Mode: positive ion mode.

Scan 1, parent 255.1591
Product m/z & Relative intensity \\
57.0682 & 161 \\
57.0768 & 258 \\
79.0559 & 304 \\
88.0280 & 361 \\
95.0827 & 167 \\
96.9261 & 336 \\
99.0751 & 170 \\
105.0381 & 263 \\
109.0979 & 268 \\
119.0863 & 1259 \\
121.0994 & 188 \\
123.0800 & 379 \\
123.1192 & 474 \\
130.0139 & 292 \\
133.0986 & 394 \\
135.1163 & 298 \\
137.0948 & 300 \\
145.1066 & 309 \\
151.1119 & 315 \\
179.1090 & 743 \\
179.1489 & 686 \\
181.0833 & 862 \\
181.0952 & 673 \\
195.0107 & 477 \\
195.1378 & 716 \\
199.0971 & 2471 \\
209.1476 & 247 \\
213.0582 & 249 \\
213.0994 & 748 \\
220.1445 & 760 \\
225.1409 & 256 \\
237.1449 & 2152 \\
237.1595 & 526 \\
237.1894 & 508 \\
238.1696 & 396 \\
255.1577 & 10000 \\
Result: Ion formula probably C14H23O4+. tR 31 s.

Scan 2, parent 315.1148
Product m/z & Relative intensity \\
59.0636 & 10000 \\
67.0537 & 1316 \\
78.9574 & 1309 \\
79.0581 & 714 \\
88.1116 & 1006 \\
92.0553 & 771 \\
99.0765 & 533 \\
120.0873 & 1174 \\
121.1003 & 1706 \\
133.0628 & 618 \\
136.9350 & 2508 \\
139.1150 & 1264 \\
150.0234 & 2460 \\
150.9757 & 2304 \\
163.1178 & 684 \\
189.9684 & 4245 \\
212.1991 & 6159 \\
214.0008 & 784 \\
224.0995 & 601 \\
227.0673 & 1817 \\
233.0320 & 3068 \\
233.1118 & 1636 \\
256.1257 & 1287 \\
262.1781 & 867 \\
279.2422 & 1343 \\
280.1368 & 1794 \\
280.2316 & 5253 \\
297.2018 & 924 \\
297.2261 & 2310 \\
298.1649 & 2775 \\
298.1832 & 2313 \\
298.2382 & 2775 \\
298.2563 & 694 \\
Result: By mass alone: 121.1003 C9H13+, 88.1116 C5H14N+, 67.0537 C5H7+. Formula: undetermined. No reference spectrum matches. tR 31 s.

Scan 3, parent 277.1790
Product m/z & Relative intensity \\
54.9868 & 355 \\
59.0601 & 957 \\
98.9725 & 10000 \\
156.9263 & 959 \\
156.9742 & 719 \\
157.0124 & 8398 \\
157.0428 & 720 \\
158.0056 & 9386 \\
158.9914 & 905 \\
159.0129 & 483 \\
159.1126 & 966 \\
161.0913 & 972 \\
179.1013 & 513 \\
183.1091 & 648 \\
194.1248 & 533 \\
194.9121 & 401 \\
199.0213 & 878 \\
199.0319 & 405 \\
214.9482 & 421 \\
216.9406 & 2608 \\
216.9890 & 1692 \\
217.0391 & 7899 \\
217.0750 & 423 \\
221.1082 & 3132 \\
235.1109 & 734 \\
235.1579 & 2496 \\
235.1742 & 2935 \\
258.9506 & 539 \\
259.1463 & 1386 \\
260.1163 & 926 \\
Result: By mass alone: 59.0601 C2H7N2+. Formula: undetermined. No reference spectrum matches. tR 19 s.

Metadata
Organism or sample type: Homo sapiens
Run details: treatment: oleic acid 200 uM; time: 24 h; genotype: non-targeting shRNA control; strain: HuH-7 Lok; material: cultured hepatoma cells; medium: delipidated serum DMEM; method: positive mode QTOF lipidomics
Data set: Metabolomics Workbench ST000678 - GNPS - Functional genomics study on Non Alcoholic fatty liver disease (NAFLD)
